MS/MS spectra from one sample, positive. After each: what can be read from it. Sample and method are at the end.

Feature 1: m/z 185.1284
86.096 100 C5H12N+ (C4H5NO2 lost)
93.070 7 C7H9+ (C2H8N2O2 lost)
97.969 17
98.967 7
112.111 51 C7H14N+ (C2H3NO2 lost)
113.034 19 C4H5N2O2+ (C5H12 lost)
113.962 10
114.090 17
118.941 8
128.058 21
139.087 7 C7H11N2O+ (C2H6O lost)
140.111 14
142.067 6
181.940 7
Interpretation: C9H17N2O2+; most likely C9H16N2O2 as [M+H]+. No structure assigned. Likely class: Carboxylic acids and derivatives. (p = 0.76). Observed at 146 s.
Ranked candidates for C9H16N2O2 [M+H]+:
- 3-methyl-6-(2-methylpropyl)piperazine-2,5-dione, CC(C)CC1NC(=O)C(C)NC1=O (13%)
- 3-[(2S)-Butan-2-yl]-6-methylpiperazine-2,5-dione, CCC(C)C1NC(=O)C(C)NC1=O (10%)
- not listed (77%)

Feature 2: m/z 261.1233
86.058 16
91.054 4 C7H7+
103.053 7 C8H7+
114.054 3
120.080 100 C8H10N+
121.082 7
160.113 10
170.069 25 C7H10N2O3+•
170.096 11 C12H12N+ (C2H5NO3 lost)
187.121 17
188.127 3
215.116 13
233.125 6
261.123 8 C14H17N2O3+ (precursor)
Interpretation: C14H17N2O3+; most likely C14H16N2O3 as [M+H]+. No structure assigned. This scan alone may not settle the call. (p = 0.73). Observed at 149 s.

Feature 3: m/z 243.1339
84.044 69 C4H6NO+
84.082 7
86.096 100 C5H12N+
87.097 6
103.054 7 C8H7+
106.055 7
107.047 8
129.064 17
130.069 8
132.101 10 C6H14NO2+
144.103 11
170.054 7
197.105 9
225.054 6
Interpretation: C11H19N2O4+; most likely C11H18N2O4 as [M+H]+. No structure assigned. Likely class: Carboxylic acids and derivatives. This scan alone may not settle the call. (p = 0.70). Observed at 149 s.
Ranked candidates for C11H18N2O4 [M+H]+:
- Pyroglutamylleucine, CC(C)CC(NC(=O)C1CCC(=O)N1)C(=O)O (13%)
- not listed (87%)

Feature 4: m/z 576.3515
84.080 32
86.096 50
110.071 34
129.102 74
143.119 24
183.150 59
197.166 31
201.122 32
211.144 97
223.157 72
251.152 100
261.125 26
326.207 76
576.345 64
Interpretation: Fragments with one fitting formula: 129.102 C6H13N2O+, 110.071 C5H8N3+, 86.096 C5H12N+, 84.080 C5H10N+. Formula: undetermined. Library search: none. Observed at 151 s.

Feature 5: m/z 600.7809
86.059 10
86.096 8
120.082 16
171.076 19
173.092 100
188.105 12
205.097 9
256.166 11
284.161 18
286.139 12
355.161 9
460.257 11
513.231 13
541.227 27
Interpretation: Fragments with one fitting formula: 173.092 C7H13N2O3+, 171.076 C7H11N2O3+, 86.096 C5H12N+, 86.059 C4H8NO+. Formula: undetermined. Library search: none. Observed at 151 s.

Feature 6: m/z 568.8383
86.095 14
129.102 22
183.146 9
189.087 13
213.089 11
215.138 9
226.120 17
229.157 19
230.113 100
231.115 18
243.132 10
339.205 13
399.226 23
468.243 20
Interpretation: Formula: undetermined. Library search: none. Observed at 152 s.

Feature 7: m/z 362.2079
84.080 13
86.096 66 C5H12N+
88.041 16
120.080 100 C8H10N+
166.086 13 C9H12NO2+
169.133 66 C9H17N2O+
183.113 19 C9H15N2O2+
188.071 13 C11H10NO2+
197.130 18
201.125 53
203.120 16
215.137 25
237.134 13
263.142 17 C17H17N3+•
Interpretation: Tentative composition C19H28N3O4+. (p = 0.79). Observed at 152 s.

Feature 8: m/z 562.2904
84.082 10 C5H10N+
86.097 26 C5H12N+
104.052 13 C4H10NS+
110.071 14 C5H8N3+
120.080 9 C8H10N+
129.103 18 C6H13N2O+
130.090 8
155.082 9 C7H11N2O2+
175.104 11
185.092 40 C8H13N2O3+
203.104 18
227.103 9 C10H15N2O4+
229.155 100 C11H21N2O3+
230.161 10 C9H20N5O2+
Interpretation: C24H44N5O8S+; most likely C24H43N5O8S as [M+H]+. No structure assigned. This scan alone may not settle the call. (p = 0.92). Observed at 153 s.

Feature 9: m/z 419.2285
86.096 34 C5H12N+
116.067 9
120.080 14 C8H10N+
127.087 65 C6H11N2O+
155.081 34 C7H11N2O2+
156.084 10
157.097 14 C7H13N2O2+
171.117 7 C13H15+
173.092 7 C7H13N2O3+
263.140 100 C14H19N2O3+
264.142 23
274.116 10
320.162 15
321.161 11 C20H21N2O2+ (CH10N2O3 lost)
Interpretation: C21H31N4O5+; most likely C21H30N4O5 as [M+H]+. No structure assigned. (p = 0.77). Observed at 153 s.
Ranked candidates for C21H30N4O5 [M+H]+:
- CCC(C)C(NC(N)=O)C(=O)NC(Cc1ccccc1)C(=O)N1CCCC1C(=O)O (in silico) (9%)
- CC(C)C(N)C(=O)NCC(=O)N1CCCC1C(=O)NC(Cc1ccccc1)C(=O)O (in silico) (3%)
- not listed (88%)

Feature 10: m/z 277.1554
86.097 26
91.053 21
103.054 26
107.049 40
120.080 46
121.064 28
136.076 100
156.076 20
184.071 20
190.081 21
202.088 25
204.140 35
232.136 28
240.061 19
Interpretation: C15H21N2O3+; most likely C15H20N2O3 as [M+H]+. No structure assigned. Observed at 153 s.

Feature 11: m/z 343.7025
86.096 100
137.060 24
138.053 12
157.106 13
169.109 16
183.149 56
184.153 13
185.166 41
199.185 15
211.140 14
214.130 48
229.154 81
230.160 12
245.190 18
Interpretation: Fragments with one fitting formula: 137.060 C8H9O2+, 86.096 C5H12N+. Formula: undetermined. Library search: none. Observed at 154 s.

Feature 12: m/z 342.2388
84.043 20
84.080 14
86.096 100 C5H12N+
137.058 27 C6H7N3O+•
155.084 14
181.096 15 C9H13N2O2+
183.150 30 C10H19N2O+
185.164 16 C10H21N2O+
186.135 18
199.184 15
214.129 28
229.155 52 C11H21N2O3+
263.108 21
291.098 12
Interpretation: C17H32N3O4+; most likely C17H31N3O4 as [M+H]+. No structure assigned. Likely class: Carboxylic acids and derivatives. (p = 0.80). Observed at 154 s.
Ranked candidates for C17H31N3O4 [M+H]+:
- diprotin A, CCC(C)C(N)C(=O)N1CCCC1C(=O)NC(C(=O)O)C(C)CC (10%)
- Leu-Pro-Ile, CCC(C)C(NC(=O)C1CCCN1C(=O)C(N)CC(C)C)C(=O)O (8%)
- Leu-Pro-Leu, CC(C)CC(N)C(=O)N1CCCC1C(=O)NC(CC(C)C)C(=O)O (5%)
- Ile-Pro-Leu, CCC(C)C(N)C(=O)N1CCCC1C(=O)NC(CC(C)C)C(=O)O (3%)
- not listed (74%)

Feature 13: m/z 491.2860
86.098 10
120.082 11
127.086 11 C6H11N2O+
132.100 10
136.077 49
155.083 27
182.080 11 C9H12NO3+
197.129 10 C10H17N2O2+
229.154 100 C11H21N2O3+
230.158 14
235.147 18 C18H19+
263.142 19 C19H19O+
269.114 12 C12H17N2O5+
320.160 16 C16H22N3O4+
Interpretation: Tentative composition C25H39N4O6+. (p = 0.80). Observed at 155 s.
Ranked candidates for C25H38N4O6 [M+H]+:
- tyrosyl-l-valyl-l-prolyl-l-leucine, CC(C)CC(NC(=O)C1CCCN1C(=O)C(NC(=O)C(N)Cc1ccc(O)cc1)C(C)C)C(=O)O (31%)
- CC(C)CC(NC(=O)C1CCCN1C(=O)C(Cc1ccc(O)cc1)NC(=O)C(N)C(C)C)C(=O)O (in silico) (3%)
- CCC(C)C(NC(=O)C1CCCN1C(=O)C(NC(=O)C(N)Cc1ccc(O)cc1)C(C)C)C(=O)O (in silico) (3%)
- not listed (63%)

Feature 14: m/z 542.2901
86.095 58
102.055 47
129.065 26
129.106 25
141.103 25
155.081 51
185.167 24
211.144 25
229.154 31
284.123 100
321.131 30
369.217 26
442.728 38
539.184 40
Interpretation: Fragments with one fitting formula: 141.103 C7H13N2O+, 129.065 C5H9N2O2+, 102.055 C4H8NO2+. Formula: undetermined. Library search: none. Observed at 155 s.

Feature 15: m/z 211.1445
84.962 13
86.097 52
91.054 10 C7H7+
96.079 16
98.061 19
114.091 45 C6H12NO+ (C5H7NO lost)
120.081 19 C8H10N+ (C3H9NO2 lost)
138.062 13
138.128 45 C9H16N+ (C2H3NO2 lost)
154.074 100 C7H10N2O2+•
166.124 10
183.154 23
185.078 12
211.144 69 C11H19N2O2+ (precursor)
Interpretation: Tentatively Cyclo(proline-leucine), CC(C)CC1NC(=O)C2CCCN2C1=O or a related isomer (C11H18N2O2, [M+H]+). Likely class: Carboxylic acids and derivatives. (p = 0.58). Observed at 156 s.
Ranked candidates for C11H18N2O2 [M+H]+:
- Cyclo(proline-leucine), CC(C)CC1NC(=O)C2CCCN2C1=O (58%)
- not listed (42%)

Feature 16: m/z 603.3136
120.079 14
143.116 11
167.083 11
171.077 34 C7H11N2O3+
171.112 20
217.130 12 C8H17N4O3+
225.127 12 C16H17O+
228.096 18
263.139 100 C14H19N2O3+
264.141 12
268.131 20
320.160 22 C16H22N3O4+
433.209 69
434.212 22
Interpretation: Tentative composition C29H43N6O8+. (p = 0.80). Observed at 158 s.

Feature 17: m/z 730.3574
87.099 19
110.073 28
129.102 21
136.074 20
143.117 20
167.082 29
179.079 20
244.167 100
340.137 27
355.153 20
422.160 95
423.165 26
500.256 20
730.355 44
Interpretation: Formula: undetermined. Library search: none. Observed at 158 s.

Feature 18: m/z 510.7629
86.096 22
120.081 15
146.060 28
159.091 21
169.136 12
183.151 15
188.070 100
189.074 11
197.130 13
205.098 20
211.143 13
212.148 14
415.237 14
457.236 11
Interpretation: Fragments with one fitting formula: 159.091 C10H11N2+, 120.081 C8H10N+, 86.096 C5H12N+. Formula: undetermined. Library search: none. Observed at 158 s.

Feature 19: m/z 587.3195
86.096 15 C5H12N+
120.082 12
157.100 19
167.084 14
185.093 37 C8H13N2O3+
186.131 16
187.087 20 C11H11N2O+
205.123 10 C13H17O2+
206.120 11
241.132 24 C13H15N5+•
258.163 20
284.157 11 C8H22N5O6+
302.170 100 C13H24N3O5+
303.178 22
Interpretation: Tentative composition C29H43N6O7+. This scan alone may not settle the call. (p = 0.71). Observed at 158 s.

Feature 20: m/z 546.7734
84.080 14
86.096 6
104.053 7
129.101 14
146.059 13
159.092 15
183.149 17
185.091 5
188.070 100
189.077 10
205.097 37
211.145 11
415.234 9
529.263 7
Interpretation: Fragments with one fitting formula: 159.092 C10H11N2+, 86.096 C5H12N+, 84.080 C5H10N+. Formula: undetermined. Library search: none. Observed at 160 s.

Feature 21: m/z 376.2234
86.097 100 C5H12N+
120.081 73 C8H10N+
124.110 12
130.068 13
132.081 20 C9H10N+
146.023 12
166.090 15
183.147 17
185.124 14
185.163 14
188.070 13 C11H10NO2+
229.152 24
267.119 17
284.130 12
Interpretation: C20H30N3O4+; most likely C20H29N3O4 as [M+H]+. No structure assigned. (p = 0.79). Observed at 160 s.

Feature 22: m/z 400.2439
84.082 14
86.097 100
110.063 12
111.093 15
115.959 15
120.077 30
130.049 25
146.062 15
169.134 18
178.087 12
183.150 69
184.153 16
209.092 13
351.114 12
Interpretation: Tentative composition C19H34N3O6+. Observed at 160 s.

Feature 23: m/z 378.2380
86.096 100 C5H12N+
120.080 83 C8H10N+
130.064 17
133.977 14
185.165 61 C10H21N2O+
217.134 25 C13H17N2O+
229.153 15
249.088 12
263.139 19 C14H19N2O3+
265.151 19
285.118 12
295.100 13
295.120 12
327.016 11
Interpretation: Tentative composition C20H32N3O4+. (p = 0.64). Observed at 161 s.
Ranked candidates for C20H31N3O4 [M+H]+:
- Ile-Val-Phe, CCC(C)C(N)C(=O)NC(C(=O)NC(Cc1ccccc1)C(=O)O)C(C)C (8%)
- Val-Ile-Phe, CCC(C)C(NC(=O)C(N)C(C)C)C(=O)NC(Cc1ccccc1)C(=O)O (6%)
- Leu-Val-Phe, CC(C)CC(N)C(=O)NC(C(=O)NC(Cc1ccccc1)C(=O)O)C(C)C (6%)
- Val-Leu-Phe, CC(C)CC(NC(=O)C(N)C(C)C)C(=O)NC(Cc1ccccc1)C(=O)O (3%)
- not listed (77%)

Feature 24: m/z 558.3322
84.079 9
86.097 17 C5H12N+
102.059 9
129.102 21 C6H13N2O+
169.136 11
171.147 9
197.128 10 C10H17N2O2+
199.146 16
231.110 16
263.140 100 C17H17N3+•
360.191 60 C19H26N3O4+
361.192 18
457.276 10 C31H37O3+
556.248 10
Interpretation: [M+H]+ of C34H43N3O4, probably Cc1cc(CCCC(CC(=O)NO)C(=O)NC(C(=O)NC(C)c2ccccc2)C(C)(C)C)ccc1-c1ccccc1. (p = 0.81). Observed at 164 s.
Ranked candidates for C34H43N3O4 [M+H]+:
- Cc1cc(CCCC(CC(=O)NO)C(=O)NC(C(=O)NC(C)c2ccccc2)C(C)(C)C)ccc1-c1ccccc1 (81%)
- not listed (19%)

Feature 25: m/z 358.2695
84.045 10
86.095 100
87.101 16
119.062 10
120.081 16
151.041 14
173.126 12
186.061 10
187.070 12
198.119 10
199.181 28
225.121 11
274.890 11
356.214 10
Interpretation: The ion is C18H36N3O4+. This scan alone may not settle the call. Observed at 164 s.

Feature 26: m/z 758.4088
86.096 6 C5H12N+
199.107 21 C9H15N2O3+
217.134 18 C13H17N2O+
227.102 40 C10H15N2O4+
229.118 9
245.128 16 C14H17N2O2+
268.165 19 C13H22N3O3+
342.176 6
344.182 100
345.186 15
491.256 6
588.302 20 C29H42N5O8+
589.304 10
758.407 6 C37H56N7O10+ (precursor)
Interpretation: C37H56N7O10+; most likely C37H55N7O10 as [M+H]+. No structure assigned. Likely class: Carboxylic acids and derivatives. (p = 0.85). Observed at 165 s.
Ranked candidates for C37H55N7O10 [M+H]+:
- CC(NC(=O)C(N)C(C)C)C(=O)N1CCCC1C(=O)NC(Cc1ccccc1)C(=O)N1CCCC1C(=O)NC(CCC(=O)O)C(=O)NC(C(=O)O)C(C)C (in silico) (22%)
- not listed (78%)

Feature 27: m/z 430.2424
86.095 9
102.089 11
115.037 11
130.068 9
143.119 12
159.062 11
171.057 9
216.122 100 C10H18NO4+
242.143 11
263.143 14
279.043 10
279.080 11
379.672 9
430.242 12 C21H36NO8+ (precursor)
Interpretation: Tentative composition C21H36NO8+. This scan alone may not settle the call. (p = 0.78). Observed at 166 s.

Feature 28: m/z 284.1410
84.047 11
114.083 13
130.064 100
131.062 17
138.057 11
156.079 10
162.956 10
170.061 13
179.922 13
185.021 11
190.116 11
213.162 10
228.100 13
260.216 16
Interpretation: The ion is C16H18N3O2+. This scan alone may not settle the call. Observed at 166 s.

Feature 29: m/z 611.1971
85.028 14 C4H5O2+
129.055 4 C6H9O3+
153.018 19 C7H5O4+
177.055 17 C10H9O3+
179.035 4
195.029 8 C9H7O5+
219.032 4
245.045 3
263.054 6 C13H11O6+
301.071 33 C16H13O6+
302.075 5
303.087 100 C16H15O6+
304.090 18
305.089 2
Interpretation: Tentatively Hesperidin, COc1ccc(C2CC(=O)c3c(O)cc(OC4OC(COC5OC(C)C(O)C(O)C5O)C(O)C(O)C4O)cc3O2)cc1O or a related isomer (C28H34O15, [M+H]+). Likely class: Flavonoids. (p = 0.52). Observed at 170 s.
Ranked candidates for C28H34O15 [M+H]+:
- Hesperidin, COc1ccc(C2CC(=O)c3c(O)cc(OC4OC(COC5OC(C)C(O)C(O)C5O)C(O)C(O)C4O)cc3O2)cc1O (52%)
- Neohesperidin, COc1ccc(C2CC(=O)c3c(O)cc(OC4OC(CO)C(O)C(O)C4OC4OC(C)C(O)C(O)C4O)cc3O2)cc1O (15%)
- not listed (33%)

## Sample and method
Source given for the study: multiple bacteria species
MS platform: maXis
Strain: Clostridium sp. MSTE9
Extract: methanol
Medium: fecal culture medium with bile salts
Material: bacterial culture
Method: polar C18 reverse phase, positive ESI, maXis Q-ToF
Time: 72 h anaerobic incubation
Dataset: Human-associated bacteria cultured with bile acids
